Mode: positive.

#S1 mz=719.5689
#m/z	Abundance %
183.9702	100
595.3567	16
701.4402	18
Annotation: Best ion formula, uncertain: C39H80N2O7P+. This scan alone may not settle the call. Much of the strong signal is not assigned to this ion. It comes off at 1048 s.

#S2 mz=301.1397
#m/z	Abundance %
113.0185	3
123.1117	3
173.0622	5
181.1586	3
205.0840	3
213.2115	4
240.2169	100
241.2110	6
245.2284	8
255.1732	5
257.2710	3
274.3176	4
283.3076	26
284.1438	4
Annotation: Best ion formula, uncertain: C16H22NaO4+. This scan alone may not settle the call. It comes off at 1001 s.

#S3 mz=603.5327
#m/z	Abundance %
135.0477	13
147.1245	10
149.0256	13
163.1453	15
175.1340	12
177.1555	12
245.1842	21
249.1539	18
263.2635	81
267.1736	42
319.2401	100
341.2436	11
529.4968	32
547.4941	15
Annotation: Best ion formula, uncertain: C39H71O4+. It comes off at 1040 s.

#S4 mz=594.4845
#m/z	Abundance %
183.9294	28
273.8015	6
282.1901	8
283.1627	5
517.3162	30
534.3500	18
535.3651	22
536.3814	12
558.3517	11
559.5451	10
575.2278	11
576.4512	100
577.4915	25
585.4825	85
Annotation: Ion formula C32H69NO6P+; adduct and structure open. This scan alone may not settle the call. Much of the strong signal is not assigned to this ion. It comes off at 1032 s.

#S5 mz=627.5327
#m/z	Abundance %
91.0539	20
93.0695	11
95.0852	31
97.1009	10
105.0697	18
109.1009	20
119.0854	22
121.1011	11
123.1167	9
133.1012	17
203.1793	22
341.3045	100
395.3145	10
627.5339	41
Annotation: Best ion formula, uncertain: C41H71O4+. It comes off at 1025 s.
Annotated peaks: 91.0539: C7H7+; 93.0695: C7H9+; 95.0852: C7H11+; 97.1009: C7H13+; 105.0697: C8H9+; 109.1009: C8H13+; 119.0854: C9H11+; 121.1011: C9H13+; 123.1167: C9H15+; 133.1012: C10H13+; 203.1793: C15H23+; 341.3045: C21H41O3+; 395.3145: C24H43O4+; 627.5339: C41H71O4+ (precursor)

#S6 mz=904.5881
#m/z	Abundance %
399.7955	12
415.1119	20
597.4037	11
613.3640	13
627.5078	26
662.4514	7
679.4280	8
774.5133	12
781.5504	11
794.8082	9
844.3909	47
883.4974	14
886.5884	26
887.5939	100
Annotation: Best ion formula, uncertain: C47H87NO13P+. This scan alone may not settle the call. It comes off at 1018 s.

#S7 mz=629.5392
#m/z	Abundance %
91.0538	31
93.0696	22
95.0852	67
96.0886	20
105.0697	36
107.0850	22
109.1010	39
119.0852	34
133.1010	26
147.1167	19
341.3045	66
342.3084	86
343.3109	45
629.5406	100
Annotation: Best ion formula, uncertain: C41H71O4+. What was isolated is the M+2 isotope of that ion. Estimated probability 0.61. It comes off at 1021 s.

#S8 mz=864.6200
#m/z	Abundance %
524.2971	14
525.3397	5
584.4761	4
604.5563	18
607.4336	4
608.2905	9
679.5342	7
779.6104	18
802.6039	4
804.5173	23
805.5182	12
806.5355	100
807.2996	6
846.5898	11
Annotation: Best ion formula, uncertain: C46H90NO11S+. This scan alone may not settle the call. Much of the strong signal is not assigned to this ion. It comes off at 1036 s.

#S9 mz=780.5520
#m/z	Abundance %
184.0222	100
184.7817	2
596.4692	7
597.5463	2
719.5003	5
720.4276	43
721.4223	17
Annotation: Best ion formula, uncertain: C44H79NO8P+. It comes off at 1028 s.

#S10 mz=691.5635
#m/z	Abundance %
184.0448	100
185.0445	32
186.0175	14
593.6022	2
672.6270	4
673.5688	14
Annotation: Likely inorganic or metal-containing ion. This scan alone may not settle the call. Estimated probability 0.73. It comes off at 1029 s.

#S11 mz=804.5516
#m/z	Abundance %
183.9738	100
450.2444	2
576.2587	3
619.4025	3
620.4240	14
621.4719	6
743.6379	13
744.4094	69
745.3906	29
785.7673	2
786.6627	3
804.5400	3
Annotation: Ion formula C46H79NO8P+; adduct and structure open. This scan alone may not settle the call. Much of the strong signal is not assigned to this ion. It comes off at 1004 s.

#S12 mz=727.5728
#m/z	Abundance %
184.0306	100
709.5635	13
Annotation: Best ion formula, uncertain: C41H80N2O6P+. Estimated probability 0.64. It comes off at 1022 s.
Annotated peaks: 709.5635: C41H78N2O5P+

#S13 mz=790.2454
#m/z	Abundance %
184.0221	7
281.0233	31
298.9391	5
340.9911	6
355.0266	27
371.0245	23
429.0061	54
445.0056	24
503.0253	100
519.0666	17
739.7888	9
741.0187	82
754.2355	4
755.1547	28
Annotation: Likely siloxane background ion. This scan alone may not settle the call. Estimated probability 0.93. It comes off at 1021 s.

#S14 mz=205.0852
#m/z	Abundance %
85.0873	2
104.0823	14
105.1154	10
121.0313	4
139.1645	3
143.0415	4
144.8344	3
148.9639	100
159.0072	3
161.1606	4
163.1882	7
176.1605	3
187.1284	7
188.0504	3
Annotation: Ion formula C12H13O3+; adduct and structure open. This scan alone may not settle the call. Much of the strong signal is not assigned to this ion. It comes off at 1014 s.

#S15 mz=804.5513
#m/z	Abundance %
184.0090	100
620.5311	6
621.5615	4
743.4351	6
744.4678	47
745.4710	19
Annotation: Best ion formula, uncertain: C46H79NO8P+. It comes off at 1027 s.

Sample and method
Species: Homo sapiens
Mass spectrometer: LTQ Velos ETD
Clinical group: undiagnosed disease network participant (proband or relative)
Method: LC-MS/MS lipidomics positive mode
Material: blood plasma
Data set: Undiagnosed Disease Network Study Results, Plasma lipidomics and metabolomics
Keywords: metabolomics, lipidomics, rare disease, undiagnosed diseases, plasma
